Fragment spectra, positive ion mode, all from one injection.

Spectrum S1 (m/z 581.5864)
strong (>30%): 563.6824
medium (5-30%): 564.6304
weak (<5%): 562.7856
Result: Best ion formula, uncertain: C38H77O3+. This ion alone may not settle the call. RT 68.9 min.

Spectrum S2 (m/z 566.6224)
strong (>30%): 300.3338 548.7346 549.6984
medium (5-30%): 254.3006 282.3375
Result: Reads as inorganic or metal-containing ion. Estimated probability 0.80. RT 69.0 min.

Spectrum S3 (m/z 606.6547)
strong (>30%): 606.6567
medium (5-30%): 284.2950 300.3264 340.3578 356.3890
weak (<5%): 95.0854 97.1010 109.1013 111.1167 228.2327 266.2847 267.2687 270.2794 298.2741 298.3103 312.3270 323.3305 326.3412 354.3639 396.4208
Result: Tentative formulas, best first: C41H84NO+ 0.76. Assuming C41H84NO+: fragment formulas: 396.4208 C26H54NO+, 356.3890 C23H50NO+, 340.3578 C22H46NO+, 326.3412 C21H44NO+, 323.3305 C22H43O+, 312.3270 C20H42NO+, 300.3264 C19H42NO+, 298.3103 C19H40NO+, 284.2950 C18H38NO+, 270.2794 C17H36NO+, 267.2687 C18H35O+, 266.2847 C18H36N+, 228.2327 C14H30NO+, 111.1167 C8H15+, 109.1013 C8H13+, 97.1010 C7H13+, 95.0854 C7H11+. RT 69.0 min.

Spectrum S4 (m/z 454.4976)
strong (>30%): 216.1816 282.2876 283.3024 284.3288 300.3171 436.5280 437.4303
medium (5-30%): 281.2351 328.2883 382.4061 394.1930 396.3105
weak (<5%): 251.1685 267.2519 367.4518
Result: Composition C30H64NO+; not identified further. A better scan would help confirm this. Much of the strong signal is not assigned to this ion. RT 69.0 min.

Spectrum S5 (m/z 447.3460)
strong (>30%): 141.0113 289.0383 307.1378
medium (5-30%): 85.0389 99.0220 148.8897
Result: Best ion formula, uncertain: C28H47O4+. A better scan would help confirm this. Much of the strong signal is not assigned to this ion. RT 69.1 min.

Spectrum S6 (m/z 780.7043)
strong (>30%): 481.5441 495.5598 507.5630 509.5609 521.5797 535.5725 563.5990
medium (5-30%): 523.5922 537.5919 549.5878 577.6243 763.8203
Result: Composition C48H94NO6+; not identified further. A better scan would help confirm this. RT 69.1 min.

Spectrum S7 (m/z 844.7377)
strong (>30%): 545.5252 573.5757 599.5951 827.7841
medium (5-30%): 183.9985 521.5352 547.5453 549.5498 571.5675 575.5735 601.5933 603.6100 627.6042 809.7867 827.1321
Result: Best ion formula, uncertain: C53H98NO6+. RT 69.1 min.

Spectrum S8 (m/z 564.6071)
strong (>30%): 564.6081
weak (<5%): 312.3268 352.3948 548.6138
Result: Composition C38H78NO+; not identified further. Estimated probability 0.98. RT 69.1 min.
Peak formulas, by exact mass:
  312.3268 = C20H42NO+
  352.3948 = C24H50N+
  564.6081 = C38H78NO+ (precursor)
Ranked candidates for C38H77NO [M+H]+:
  N-octadecylicosanamide, CCCCCCCCCCCCCCCCCCCC(=O)NCCCCCCCCCCCCCCCCCC 0.13
  N-ethyl-N-octadecyloctadecanamide, CCCCCCCCCCCCCCCCCCN(CC)C(=O)CCCCCCCCCCCCCCCCC 0.05
  N,N-dioctadecylacetamide, CCCCCCCCCCCCCCCCCCN(CCCCCCCCCCCCCCCCCC)C(C)=O 0.04
  none of these 0.78

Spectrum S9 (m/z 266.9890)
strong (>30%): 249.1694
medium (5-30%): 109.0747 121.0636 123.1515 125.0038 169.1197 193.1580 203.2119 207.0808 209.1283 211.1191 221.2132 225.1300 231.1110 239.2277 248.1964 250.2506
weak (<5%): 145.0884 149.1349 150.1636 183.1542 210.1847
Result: Reads as inorganic or metal-containing ion. A better scan would help confirm this. Estimated probability 0.78. RT 69.2 min.

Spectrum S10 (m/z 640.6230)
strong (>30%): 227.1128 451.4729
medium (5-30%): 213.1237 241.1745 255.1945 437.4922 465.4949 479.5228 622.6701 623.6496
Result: Best ion formula, uncertain: C40H82NO4+. RT 69.2 min.

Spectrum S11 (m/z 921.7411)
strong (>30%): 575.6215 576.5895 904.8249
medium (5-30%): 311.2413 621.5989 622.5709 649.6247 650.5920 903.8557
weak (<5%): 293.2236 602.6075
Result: Best ion formula, uncertain: C52H103N2NaO7P+. This ion alone may not settle the call. RT 69.3 min.

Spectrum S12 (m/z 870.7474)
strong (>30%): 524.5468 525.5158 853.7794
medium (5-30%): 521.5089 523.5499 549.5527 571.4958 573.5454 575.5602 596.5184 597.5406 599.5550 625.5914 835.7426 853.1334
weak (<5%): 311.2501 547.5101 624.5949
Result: Composition C55H98NO6+; not identified further. What was isolated is the M+2 isotope of that ion. RT 69.3 min.

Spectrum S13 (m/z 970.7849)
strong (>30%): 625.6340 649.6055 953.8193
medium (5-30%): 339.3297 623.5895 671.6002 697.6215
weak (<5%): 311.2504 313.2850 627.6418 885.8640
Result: Best ion formula, uncertain: C63H104NO6+. RT 69.3 min.

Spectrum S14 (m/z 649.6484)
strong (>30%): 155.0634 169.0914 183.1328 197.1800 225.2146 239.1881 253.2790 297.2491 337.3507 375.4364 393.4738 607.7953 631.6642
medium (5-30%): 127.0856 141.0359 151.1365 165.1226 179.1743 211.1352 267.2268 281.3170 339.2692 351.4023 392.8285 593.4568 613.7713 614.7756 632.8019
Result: Best ion formula, uncertain: C43H85O3+. This ion alone may not settle the call. Much of the strong signal is not assigned to this ion. RT 69.4 min.

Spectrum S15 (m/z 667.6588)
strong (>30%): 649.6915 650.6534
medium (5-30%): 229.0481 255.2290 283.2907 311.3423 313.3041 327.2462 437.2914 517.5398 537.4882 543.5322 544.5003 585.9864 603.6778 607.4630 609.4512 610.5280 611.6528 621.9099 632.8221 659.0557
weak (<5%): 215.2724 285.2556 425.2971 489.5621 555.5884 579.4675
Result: Best ion formula, uncertain: C43H87O4+. A better scan would help confirm this. RT 69.4 min.

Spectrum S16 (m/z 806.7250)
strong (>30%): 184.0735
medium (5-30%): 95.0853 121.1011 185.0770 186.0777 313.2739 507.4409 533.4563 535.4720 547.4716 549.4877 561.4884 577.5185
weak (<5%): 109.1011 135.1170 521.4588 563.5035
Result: Small ions: 121.1011 C9H13+, 95.0853 C7H11+. RT 69.5 min.

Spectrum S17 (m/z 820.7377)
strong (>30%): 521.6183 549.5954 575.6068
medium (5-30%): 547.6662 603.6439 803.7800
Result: Best ion formula, uncertain: C51H98NO6+. RT 69.5 min.

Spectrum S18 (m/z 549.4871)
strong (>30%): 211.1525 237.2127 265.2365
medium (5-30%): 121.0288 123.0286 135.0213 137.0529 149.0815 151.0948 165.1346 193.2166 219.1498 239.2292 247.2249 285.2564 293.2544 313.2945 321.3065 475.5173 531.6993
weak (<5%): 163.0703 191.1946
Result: Composition C35H65O4+; not identified further. A better scan would help confirm this. RT 69.5 min.

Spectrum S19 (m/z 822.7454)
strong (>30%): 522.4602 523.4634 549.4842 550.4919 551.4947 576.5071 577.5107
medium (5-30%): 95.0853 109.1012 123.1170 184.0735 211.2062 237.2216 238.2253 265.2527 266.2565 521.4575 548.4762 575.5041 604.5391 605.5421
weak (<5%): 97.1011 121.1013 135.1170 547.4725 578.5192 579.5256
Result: Best ion formula, uncertain: C51H98NO6+. What was isolated is the M+2 isotope of that ion. RT 69.6 min.

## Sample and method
Sample origin: Homo sapiens
Instrument: LTQ Orbitrap Velos
Method: lipidomics, positive mode
Material: Calu-3 2B4 cells
Time: 12 hours
Treatment: icMERS-CoV infection
Data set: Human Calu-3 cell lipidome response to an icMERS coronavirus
